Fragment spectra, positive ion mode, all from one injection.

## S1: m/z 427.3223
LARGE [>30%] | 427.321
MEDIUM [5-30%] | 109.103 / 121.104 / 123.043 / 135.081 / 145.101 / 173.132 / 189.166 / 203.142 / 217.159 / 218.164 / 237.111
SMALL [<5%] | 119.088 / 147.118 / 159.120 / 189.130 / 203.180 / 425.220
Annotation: Tentative composition C28H43O3+. Elutes at 6.4 min.

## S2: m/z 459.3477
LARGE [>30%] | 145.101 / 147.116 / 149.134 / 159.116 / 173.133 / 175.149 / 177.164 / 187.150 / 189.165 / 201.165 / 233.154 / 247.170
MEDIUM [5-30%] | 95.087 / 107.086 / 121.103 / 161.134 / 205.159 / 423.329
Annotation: C29H47O4+; most likely C29H46O4 as [M+H]+. No structure assigned. Class: Prenol lipids. Elutes at 6.6 min.
Fragment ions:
- 95.087: C7H11+
- 107.086: C8H11+
- 121.103: C9H13+
- 145.101: C11H13+
- 149.134: C11H17+
- 161.134: C12H17+
- 173.133: C13H17+
- 175.149: C13H19+
- 177.164: C13H21+
- 189.165: C14H21+
- 201.165: C15H21+
- 205.159: C14H21O+
- 233.154: C15H21O2+
- 247.170: C16H23O2+
- 423.329: C29H43O2+ loss of 2 H2O

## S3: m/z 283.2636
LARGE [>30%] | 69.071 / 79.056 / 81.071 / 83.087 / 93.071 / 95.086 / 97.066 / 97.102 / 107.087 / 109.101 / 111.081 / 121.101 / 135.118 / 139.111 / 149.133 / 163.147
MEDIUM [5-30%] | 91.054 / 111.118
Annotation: C18H35O2+; most likely C18H34O2 as [M+H]+. No structure assigned. Class: Fatty Acyls. Elutes at 7.0 min.
Fragment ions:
- 81.071: C6H9+
- 83.087: C6H11+
- 91.054: C7H7+
- 93.071: C7H9+
- 95.086: C7H11+
- 97.102: C7H13+
- 107.087: C8H11+
- 109.101: C8H13+
- 111.081: C7H11O+
- 111.118: C8H15+
- 121.101: C9H13+
- 135.118: C10H15+
- 139.111: C9H15O+
- 149.133: C11H17+

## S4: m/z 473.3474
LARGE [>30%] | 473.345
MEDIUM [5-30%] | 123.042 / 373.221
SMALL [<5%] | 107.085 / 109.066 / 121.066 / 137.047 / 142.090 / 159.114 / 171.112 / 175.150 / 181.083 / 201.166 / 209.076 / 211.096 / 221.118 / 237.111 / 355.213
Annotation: Small ions: 121.066 C8H9O+, 109.066 C7H9O+, 107.085 C8H11+. Elutes at 7.1 min.

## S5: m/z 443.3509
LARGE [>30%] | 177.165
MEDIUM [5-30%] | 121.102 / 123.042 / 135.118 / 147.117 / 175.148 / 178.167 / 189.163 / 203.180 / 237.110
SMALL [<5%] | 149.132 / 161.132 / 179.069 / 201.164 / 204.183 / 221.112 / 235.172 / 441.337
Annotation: C29H47O3+; most likely C29H46O3 as [M+H]+. No structure assigned. Class: Prenol lipids. Elutes at 7.3 min.
Fragment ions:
- 121.102: C9H13+
- 135.118: C10H15+
- 147.117: C11H15+
- 175.148: C13H19+
- 177.165: C13H21+
- 201.164: C15H21+
- 203.180: C15H23+

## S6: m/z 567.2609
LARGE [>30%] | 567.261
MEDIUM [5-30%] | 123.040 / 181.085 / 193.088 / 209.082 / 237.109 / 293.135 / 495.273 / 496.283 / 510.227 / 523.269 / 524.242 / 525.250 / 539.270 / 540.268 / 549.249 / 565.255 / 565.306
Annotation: Tentative composition C33H35N4O5+. Class: Tetrapyrroles and derivatives. Elutes at 7.8 min.
Fragment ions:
- 181.085: C8H11N3O2+•
- 193.088: C11H13O3+
- 209.082: C11H13O4+
- 293.135: C23H17+
- 510.227: C30H30N4O4+•
- 524.242: C31H32N4O4+•
- 525.250: C31H33N4O4+ loss of C2H2O
- 539.270: C32H35N4O4+ loss of CO

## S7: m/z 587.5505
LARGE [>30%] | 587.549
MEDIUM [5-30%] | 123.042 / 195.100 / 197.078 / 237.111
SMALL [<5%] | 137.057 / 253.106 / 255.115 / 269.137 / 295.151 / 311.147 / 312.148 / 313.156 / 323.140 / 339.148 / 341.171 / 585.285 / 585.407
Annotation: Tentative composition C36H72N2NaO2+. This ion alone may not settle the call. Elutes at 9.0 min.

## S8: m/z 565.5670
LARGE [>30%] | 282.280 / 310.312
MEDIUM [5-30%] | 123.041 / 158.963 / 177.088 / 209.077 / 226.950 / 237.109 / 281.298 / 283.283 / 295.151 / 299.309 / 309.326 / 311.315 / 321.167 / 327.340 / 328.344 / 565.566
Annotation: [M+H]+ of C36H72N2O2; probably N-[2-(hexadecanoylamino)ethyl]octadecanamide, CCCCCCCCCCCCCCCCCC(=O)NCCNC(=O)CCCCCCCCCCCCCCC or a near isomer. Elutes at 9.2 min.
Candidates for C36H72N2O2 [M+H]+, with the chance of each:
- N-[2-(hexadecanoylamino)ethyl]octadecanamide, CCCCCCCCCCCCCCCCCC(=O)NCCNC(=O)CCCCCCCCCCCCCCC (70%)
- something else (30%)
Fragment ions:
- 281.298: C18H37N2+
- 282.280: C18H36NO+
- 299.309: C18H39N2O+
- 309.326: C20H41N2+
- 310.312: C20H40NO+
- 327.340: C20H43N2O+
- 565.566: precursor

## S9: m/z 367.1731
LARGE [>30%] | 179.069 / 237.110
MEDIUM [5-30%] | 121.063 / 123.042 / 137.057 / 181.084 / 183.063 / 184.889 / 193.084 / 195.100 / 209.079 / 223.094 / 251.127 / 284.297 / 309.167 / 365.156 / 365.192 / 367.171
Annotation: Tentative composition C17H28NaO7+. A better scan would help confirm this. Elutes at 9.5 min.
Fragment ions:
- 121.063: C6H10NaO+
- 179.069: C8H12NaO3+
- 181.084: C8H14NaO3+
- 193.084: C9H14NaO3+
- 195.100: C9H16NaO3+
- 209.079: C9H14NaO4+
- 251.127: C12H20NaO4+
- 367.171: precursor

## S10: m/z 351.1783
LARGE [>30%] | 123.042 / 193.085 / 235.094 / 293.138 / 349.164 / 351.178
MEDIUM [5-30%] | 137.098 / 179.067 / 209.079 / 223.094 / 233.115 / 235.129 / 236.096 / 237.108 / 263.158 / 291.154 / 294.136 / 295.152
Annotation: C17H28NaO6+; most likely C17H28O6 as [M+Na]+. No structure assigned. Elutes at 9.5 min.
Fragment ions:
- 193.085: C9H14NaO3+
- 209.079: C9H14NaO4+
- 223.094: C10H16NaO4+
- 233.115: C12H18NaO3+
- 235.094: C11H16NaO4+
- 293.138: C14H22NaO5+ loss of C3H6O
- 295.152: C14H24NaO5+ loss of C3H4O
- 351.178: precursor

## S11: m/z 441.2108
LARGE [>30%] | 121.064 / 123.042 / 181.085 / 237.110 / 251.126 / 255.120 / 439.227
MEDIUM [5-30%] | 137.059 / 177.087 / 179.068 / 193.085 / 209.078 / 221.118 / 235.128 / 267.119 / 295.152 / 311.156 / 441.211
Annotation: C20H34NaO9+; most likely C20H34O9 as [M+Na]+. No structure assigned. A better scan would help confirm this. Elutes at 9.6 min.
Fragment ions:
- 121.064: C6H10NaO+
- 179.068: C8H12NaO3+
- 181.085: C8H14NaO3+
- 193.085: C9H14NaO3+
- 221.118: C13H17O3+
- 251.126: C12H20NaO4+
- 295.152: C14H24NaO5+
- 441.211: precursor

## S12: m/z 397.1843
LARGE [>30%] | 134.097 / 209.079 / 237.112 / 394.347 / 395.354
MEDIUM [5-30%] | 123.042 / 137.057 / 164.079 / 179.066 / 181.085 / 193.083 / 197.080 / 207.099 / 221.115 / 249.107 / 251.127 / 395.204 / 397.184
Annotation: Tentative composition C18H30NaO8+. Elutes at 9.8 min.

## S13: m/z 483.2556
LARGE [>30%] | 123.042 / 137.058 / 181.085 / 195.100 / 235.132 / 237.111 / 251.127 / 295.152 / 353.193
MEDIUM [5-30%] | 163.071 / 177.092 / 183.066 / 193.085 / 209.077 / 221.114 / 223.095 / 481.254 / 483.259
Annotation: No confident match or formula. Elutes at 9.8 min.

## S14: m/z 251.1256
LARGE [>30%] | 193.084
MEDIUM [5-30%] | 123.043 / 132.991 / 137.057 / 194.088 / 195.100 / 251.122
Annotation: C12H20NaO4+; most likely C12H20O4 as [M+Na]+. No structure assigned. Elutes at 10.2 min.
Fragment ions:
- 137.057: C6H10NaO2+
- 193.084: C9H14NaO3+ loss of C3H6O
- 195.100: C9H16NaO3+ loss of C3H4O

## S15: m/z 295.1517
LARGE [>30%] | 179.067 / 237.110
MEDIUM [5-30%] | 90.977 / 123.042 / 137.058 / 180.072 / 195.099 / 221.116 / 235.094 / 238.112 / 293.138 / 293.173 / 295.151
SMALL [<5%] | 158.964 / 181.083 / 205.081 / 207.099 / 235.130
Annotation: No annotation. Elutes at 10.6 min.

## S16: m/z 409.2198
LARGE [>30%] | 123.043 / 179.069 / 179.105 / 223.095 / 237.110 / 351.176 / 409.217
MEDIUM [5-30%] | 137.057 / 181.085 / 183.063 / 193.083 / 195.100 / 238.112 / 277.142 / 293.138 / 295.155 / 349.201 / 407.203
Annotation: Tentative composition C20H34NaO7+. A better scan would help confirm this. Elutes at 10.9 min.
Fragment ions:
- 137.057: C6H10NaO2+
- 179.069: C8H12NaO3+
- 179.105: C9H16NaO2+
- 181.085: C8H14NaO3+
- 183.063: C7H12NaO4+
- 193.083: C9H14NaO3+
- 195.100: C9H16NaO3+
- 223.095: C10H16NaO4+
- 277.142: C14H22NaO4+
- 293.138: C14H22NaO5+
- 349.201: C18H30NaO5+ loss of C2H4O2

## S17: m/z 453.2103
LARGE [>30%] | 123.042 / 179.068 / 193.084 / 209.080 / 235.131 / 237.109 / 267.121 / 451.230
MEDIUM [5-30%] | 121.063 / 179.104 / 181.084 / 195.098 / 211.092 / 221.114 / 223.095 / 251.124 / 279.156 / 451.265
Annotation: C21H34NaO9+; most likely C21H34O9 as [M+Na]+. No structure assigned. Elutes at 11.0 min.
Fragment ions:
- 121.063: C6H10NaO+
- 179.068: C8H12NaO3+
- 181.084: C8H14NaO3+
- 193.084: C9H14NaO3+
- 209.080: C9H14NaO4+
- 223.095: C10H16NaO4+
- 235.131: C12H20NaO3+
- 267.121: C12H20NaO5+

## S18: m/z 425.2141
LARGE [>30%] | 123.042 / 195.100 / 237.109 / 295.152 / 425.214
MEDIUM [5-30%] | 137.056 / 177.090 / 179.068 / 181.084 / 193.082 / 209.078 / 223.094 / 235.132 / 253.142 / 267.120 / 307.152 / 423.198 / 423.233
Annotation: C20H34NaO8+; most likely C20H34O8 as [M+Na]+. No structure assigned. Elutes at 11.1 min.
Fragment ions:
- 177.090: C9H14NaO2+
- 181.084: C8H14NaO3+
- 195.100: C9H16NaO3+
- 209.078: C9H14NaO4+
- 223.094: C10H16NaO4+
- 235.132: C12H20NaO3+
- 253.142: C12H22NaO4+
- 295.152: C14H24NaO5+
- 307.152: C15H24NaO5+
- 425.214: precursor

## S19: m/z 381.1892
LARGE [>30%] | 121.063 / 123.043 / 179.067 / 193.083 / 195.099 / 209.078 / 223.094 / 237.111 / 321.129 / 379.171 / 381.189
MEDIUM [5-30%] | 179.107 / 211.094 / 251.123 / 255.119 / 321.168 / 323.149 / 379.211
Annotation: C18H30NaO7+; most likely C18H30O7 as [M+Na]+. No structure assigned. A better scan would help confirm this. Elutes at 11.3 min.
Fragment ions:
- 121.063: C6H10NaO+
- 179.107: C11H15O2+
- 195.099: C9H16NaO3+
- 209.078: C9H14NaO4+
- 211.094: C9H16NaO4+
- 321.168: C16H26NaO5+ loss of C2H4O2
- 381.189: precursor

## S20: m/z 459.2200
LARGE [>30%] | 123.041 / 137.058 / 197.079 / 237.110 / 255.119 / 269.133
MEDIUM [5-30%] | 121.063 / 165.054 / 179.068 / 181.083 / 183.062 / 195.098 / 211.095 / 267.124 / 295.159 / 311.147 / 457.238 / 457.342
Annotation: Tentative composition C20H36NaO10+. This ion alone may not settle the call. Elutes at 11.4 min.
Fragment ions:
- 121.063: C6H10NaO+
- 137.058: C6H10NaO2+
- 165.054: C7H10NaO3+
- 179.068: C8H12NaO3+
- 181.083: C8H14NaO3+
- 197.079: C8H14NaO4+
- 211.095: C9H16NaO4+
- 311.147: C14H24NaO6+

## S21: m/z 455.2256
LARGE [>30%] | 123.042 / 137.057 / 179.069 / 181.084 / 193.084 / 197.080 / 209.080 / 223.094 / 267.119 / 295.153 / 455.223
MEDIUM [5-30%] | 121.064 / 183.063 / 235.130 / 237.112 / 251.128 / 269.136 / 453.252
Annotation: C21H36NaO9+; most likely C21H36O9 as [M+Na]+. No structure assigned. A better scan would help confirm this. Elutes at 11.4 min.
Fragment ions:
- 121.064: C6H10NaO+
- 137.057: C6H10NaO2+
- 179.069: C8H12NaO3+
- 181.084: C8H14NaO3+
- 183.063: C7H12NaO4+
- 193.084: C9H14NaO3+
- 197.080: C8H14NaO4+
- 209.080: C9H14NaO4+
- 223.094: C10H16NaO4+
- 235.130: C12H20NaO3+
- 251.128: C14H19O4+
- 269.136: C12H22NaO5+
- 295.153: C14H24NaO5+
- 455.223: precursor

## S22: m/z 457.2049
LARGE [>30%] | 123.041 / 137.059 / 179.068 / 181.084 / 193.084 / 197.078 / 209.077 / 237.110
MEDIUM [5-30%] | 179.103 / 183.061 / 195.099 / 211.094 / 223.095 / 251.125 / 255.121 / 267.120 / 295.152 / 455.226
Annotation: C20H34NaO10+; most likely C20H34O10 as [M+Na]+. No structure assigned. A better scan would help confirm this. Elutes at 11.5 min.
Fragment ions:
- 137.059: C6H10NaO2+
- 181.084: C8H14NaO3+
- 193.084: C9H14NaO3+
- 211.094: C9H16NaO4+
- 223.095: C10H16NaO4+
- 251.125: C12H20NaO4+
- 255.121: C11H20NaO5+
- 267.120: C12H20NaO5+
- 295.152: C14H24NaO5+

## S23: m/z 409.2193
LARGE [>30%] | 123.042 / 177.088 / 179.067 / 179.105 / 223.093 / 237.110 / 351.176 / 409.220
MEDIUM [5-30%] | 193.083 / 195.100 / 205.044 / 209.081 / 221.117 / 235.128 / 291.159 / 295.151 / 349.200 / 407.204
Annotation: Losses from the precursor: C2H4O2 to 349.200. Elutes at 12.0 min.

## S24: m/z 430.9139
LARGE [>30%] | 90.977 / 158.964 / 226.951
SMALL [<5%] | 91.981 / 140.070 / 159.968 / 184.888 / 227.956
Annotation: Reads as inorganic or metal-containing ion. Elutes at 12.2 min.

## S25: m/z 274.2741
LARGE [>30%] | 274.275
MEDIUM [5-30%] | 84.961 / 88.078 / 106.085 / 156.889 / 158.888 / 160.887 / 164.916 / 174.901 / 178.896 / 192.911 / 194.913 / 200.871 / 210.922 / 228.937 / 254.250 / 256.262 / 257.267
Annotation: Composition C16H36NO2+; not identified further. A better scan would help confirm this. Elutes at 12.2 min.

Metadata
Organism or sample type: Rhinoceros unicornis
Instrument: maXis
Study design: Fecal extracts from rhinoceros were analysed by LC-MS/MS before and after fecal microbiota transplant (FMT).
Extract: methanol
Method: maXis C18 UHPLC positive
Material: feces
Data set: SD Zoo - Rhino FMT - Maxis
MassIVE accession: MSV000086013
